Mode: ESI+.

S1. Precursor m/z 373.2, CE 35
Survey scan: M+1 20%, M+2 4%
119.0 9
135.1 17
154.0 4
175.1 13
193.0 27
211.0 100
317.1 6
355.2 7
Best ion formula, uncertain: C19H33O7+. The call may need more than this one scan. It comes off at 2825 s.

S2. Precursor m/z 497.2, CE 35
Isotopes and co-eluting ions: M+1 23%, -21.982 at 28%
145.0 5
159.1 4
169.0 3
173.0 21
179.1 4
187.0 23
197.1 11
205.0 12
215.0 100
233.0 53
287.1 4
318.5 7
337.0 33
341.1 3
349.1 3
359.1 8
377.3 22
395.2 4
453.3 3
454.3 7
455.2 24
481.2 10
Best ion formula, uncertain: C19H33N2O13+. The call may need more than this one scan. It comes off at 2831 s.
Possible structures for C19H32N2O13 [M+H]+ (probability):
  (NAG)(NAM)-None, CC(=O)NC1C(OC2C(CO)OC(O)C(NC(C)=O)C2OC(C)C(=O)O)OC(CO)C(O)C1O 0.17
  beta-MurNAc-(1->4)-GlcpNAc, CC(=O)NC1C(O)OC(CO)C(OC2OC(CO)C(O)C(OC(C)C(=O)O)C2NC(C)=O)C1O 0.11
  other 0.72

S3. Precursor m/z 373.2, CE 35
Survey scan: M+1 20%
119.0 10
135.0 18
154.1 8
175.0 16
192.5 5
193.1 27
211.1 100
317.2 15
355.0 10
Best ion formula, uncertain: C19H33O7+. The call may need more than this one scan. It comes off at 2818 s.

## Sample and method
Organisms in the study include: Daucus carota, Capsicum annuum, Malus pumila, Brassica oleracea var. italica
Acquired on: LTQ-FT (Thermo Fisher Scientific)
Sample metadata: tissue: fruit; isolate: KDRI2022_SE62_KP014; organism: Cucurbita maxima
Data set: LC-MS analysis of 15 vegetables and fruits
